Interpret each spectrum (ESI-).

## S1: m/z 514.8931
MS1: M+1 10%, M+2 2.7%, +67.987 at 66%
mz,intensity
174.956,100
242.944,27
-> Reads as inorganic or metal-containing ion. Confidence 0.65. RT 27 s. Collision energy 30.

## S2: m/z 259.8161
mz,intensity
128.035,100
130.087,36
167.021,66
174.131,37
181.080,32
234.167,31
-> Reads as inorganic or metal-containing ion. A better scan would help confirm this. Confidence 0.78. The spectrum may be mixed. RT 34 s. Collision energy 30.

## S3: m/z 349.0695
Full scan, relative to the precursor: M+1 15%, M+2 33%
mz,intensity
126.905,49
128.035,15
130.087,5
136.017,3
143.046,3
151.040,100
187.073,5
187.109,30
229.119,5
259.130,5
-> C14H18ClO8-; most likely C14H18O8 as [M+Cl]-. No structure assigned. Confidence 0.82. RT 34 s. Collision energy 30.
Fragment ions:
- 151.040 = C8H7O3-
Ranked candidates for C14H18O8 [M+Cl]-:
- COC(=O)c1ccc(OC2OC(CO)C(O)C(O)C2O)cc1 (49%)
- COC(=O)c1cccc(OC2OC(CO)C(O)C(O)C2O)c1 (5%)
- none of these (46%)

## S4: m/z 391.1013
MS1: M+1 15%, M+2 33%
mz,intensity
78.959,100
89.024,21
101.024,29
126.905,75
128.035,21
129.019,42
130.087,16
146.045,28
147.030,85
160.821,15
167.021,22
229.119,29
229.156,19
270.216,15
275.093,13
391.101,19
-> Unassigned. RT 34 s. Collision energy 30.

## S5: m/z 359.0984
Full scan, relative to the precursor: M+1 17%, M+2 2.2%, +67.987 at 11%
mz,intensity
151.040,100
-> [M+HCOO]- of C14H18O8; a weak lead is COC(=O)c1ccc(OC2OC(CO)C(O)C(O)C2O)cc1 or something close to it. Confidence 0.51. RT 35 s. Collision energy 30.
Fragment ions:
- 151.040 = C8H7O3-
Ranked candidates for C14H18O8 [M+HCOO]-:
- COC(=O)c1ccc(OC2OC(CO)C(O)C(O)C2O)cc1 (51%)
- COC(=O)c1cccc(OC2OC(CO)C(O)C(O)C2O)c1 (3%)
- none of these (46%)

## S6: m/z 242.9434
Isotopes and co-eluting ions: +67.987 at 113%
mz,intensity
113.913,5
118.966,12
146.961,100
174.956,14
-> Reads as inorganic or metal-containing ion. A better scan would help confirm this. Confidence 0.78. RT 29 s. Collision energy 30.

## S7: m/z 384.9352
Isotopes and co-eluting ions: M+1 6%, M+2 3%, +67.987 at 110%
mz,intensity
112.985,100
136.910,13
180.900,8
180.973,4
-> Likely salt cluster ion: C6O6F9Na2-. Confidence 0.94. RT 27 s. Collision energy 30.

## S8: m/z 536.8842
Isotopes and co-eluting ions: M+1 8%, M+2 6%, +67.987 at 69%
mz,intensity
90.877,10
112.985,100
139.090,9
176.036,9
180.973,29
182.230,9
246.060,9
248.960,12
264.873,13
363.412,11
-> Reads as inorganic or metal-containing ion. Confidence 0.80. RT 28 s. Collision energy 30.

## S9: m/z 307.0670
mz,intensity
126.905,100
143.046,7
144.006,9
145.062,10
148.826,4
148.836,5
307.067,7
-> Unassigned. The spectrum may be mixed. RT 35 s. Collision energy 30.

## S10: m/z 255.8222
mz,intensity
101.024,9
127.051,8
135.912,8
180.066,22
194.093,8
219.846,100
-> Reads as inorganic or metal-containing ion. A better scan would help confirm this. Confidence 0.78. The spectrum may be mixed. RT 34 s. Collision energy 30.

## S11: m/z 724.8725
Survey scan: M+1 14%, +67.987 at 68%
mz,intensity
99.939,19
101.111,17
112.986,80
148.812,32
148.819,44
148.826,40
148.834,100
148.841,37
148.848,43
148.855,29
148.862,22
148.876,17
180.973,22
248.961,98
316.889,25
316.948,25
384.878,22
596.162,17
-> Likely salt cluster ion: C11H7O18F6Na8-. Confidence 0.84. RT 29 s. Collision energy 30.

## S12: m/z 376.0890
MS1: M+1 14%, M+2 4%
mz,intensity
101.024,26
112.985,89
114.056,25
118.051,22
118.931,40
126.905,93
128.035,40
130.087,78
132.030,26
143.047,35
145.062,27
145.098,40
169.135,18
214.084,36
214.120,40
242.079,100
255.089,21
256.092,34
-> Likely magnesium adduct ion: MgC17H17N2O5Na-. Confidence 0.50. RT 36 s. Collision energy 30.

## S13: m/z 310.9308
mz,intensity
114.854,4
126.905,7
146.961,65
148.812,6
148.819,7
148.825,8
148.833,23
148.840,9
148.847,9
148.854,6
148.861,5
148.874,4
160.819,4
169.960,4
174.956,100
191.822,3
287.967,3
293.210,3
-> Reads as inorganic or metal-containing ion. A better scan would help confirm this. Confidence 0.78. The spectrum may be mixed. RT 28 s. Collision energy 30.

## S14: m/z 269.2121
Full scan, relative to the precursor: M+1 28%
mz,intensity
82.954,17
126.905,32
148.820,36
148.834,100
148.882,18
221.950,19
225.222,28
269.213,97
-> Reads as inorganic or metal-containing ion. Confidence 0.80. RT 30 s. Collision energy 30.

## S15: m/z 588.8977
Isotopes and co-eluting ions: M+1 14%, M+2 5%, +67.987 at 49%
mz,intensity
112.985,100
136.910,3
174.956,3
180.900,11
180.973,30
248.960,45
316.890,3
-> Reads as inorganic or metal-containing ion. Confidence 0.80. RT 30 s. Collision energy 30.

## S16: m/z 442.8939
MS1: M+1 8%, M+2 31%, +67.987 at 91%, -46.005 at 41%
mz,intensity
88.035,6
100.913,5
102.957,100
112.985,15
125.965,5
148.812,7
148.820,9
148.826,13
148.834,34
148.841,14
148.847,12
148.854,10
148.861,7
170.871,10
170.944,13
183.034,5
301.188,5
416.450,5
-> Reads as inorganic or metal-containing ion. Confidence 0.80. RT 27 s. Collision energy 30.

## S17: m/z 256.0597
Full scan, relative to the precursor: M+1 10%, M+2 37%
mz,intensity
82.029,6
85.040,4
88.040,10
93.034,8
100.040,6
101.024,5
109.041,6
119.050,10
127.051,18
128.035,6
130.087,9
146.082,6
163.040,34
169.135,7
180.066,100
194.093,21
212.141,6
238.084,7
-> Unassigned. RT 36 s. Collision energy 30.

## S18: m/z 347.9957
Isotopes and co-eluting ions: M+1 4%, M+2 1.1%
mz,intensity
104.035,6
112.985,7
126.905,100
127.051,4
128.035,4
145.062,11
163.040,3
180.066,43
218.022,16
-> Not annotated. RT 36 s. Collision energy 30.

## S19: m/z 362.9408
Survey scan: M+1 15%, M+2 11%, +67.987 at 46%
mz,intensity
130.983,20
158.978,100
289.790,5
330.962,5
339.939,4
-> Reads as inorganic or metal-containing ion. Confidence 0.65. RT 31 s. Collision energy 30.

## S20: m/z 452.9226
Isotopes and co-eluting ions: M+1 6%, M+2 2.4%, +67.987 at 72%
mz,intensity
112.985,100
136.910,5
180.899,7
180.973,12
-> Reads as inorganic or metal-containing ion. Confidence 0.80. RT 28 s. Collision energy 30.

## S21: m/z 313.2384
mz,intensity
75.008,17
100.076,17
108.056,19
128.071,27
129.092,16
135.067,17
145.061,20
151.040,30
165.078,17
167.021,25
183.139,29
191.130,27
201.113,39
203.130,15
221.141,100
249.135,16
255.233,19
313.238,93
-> Best ion formula, uncertain: C18H33O4-. The spectrum may be mixed. RT 34 s. Collision energy 30.

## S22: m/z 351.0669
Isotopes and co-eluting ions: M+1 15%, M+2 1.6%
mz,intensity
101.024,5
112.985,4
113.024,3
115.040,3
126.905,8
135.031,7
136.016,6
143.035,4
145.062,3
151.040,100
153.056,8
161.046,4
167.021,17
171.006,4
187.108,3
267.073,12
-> C14H18ClO8-; most likely C14H18O8 as [M+Cl]-. No structure assigned. What was isolated is the M+2 isotope of that ion. Confidence 0.75. RT 35 s. Collision energy 30.

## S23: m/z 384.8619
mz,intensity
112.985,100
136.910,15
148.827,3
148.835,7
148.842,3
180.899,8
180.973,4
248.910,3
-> Reads as inorganic or metal-containing ion. Confidence 0.80. The spectrum may be mixed. RT 26 s. Collision energy 30.

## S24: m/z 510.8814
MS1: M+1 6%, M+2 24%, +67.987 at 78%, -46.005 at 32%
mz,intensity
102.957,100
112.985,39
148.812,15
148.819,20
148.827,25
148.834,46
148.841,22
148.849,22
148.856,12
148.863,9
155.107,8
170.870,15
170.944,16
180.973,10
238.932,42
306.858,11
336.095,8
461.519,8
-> Reads as inorganic or metal-containing ion. Confidence 0.80. RT 27 s. Collision energy 30.

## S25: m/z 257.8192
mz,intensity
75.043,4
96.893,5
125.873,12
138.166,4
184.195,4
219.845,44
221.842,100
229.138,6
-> Reads as inorganic or metal-containing ion. Confidence 0.80. The spectrum may be mixed. RT 33 s. Collision energy 30.

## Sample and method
Sample origin: Helicoverpa armigera
Instrument: Thermo Fusion Tribrid Orbitrap
Method: negative mode
Material: whole larvae
Time: late response (48 h)
Treatment: artificial diet (control)
Medium: artificial diet
Run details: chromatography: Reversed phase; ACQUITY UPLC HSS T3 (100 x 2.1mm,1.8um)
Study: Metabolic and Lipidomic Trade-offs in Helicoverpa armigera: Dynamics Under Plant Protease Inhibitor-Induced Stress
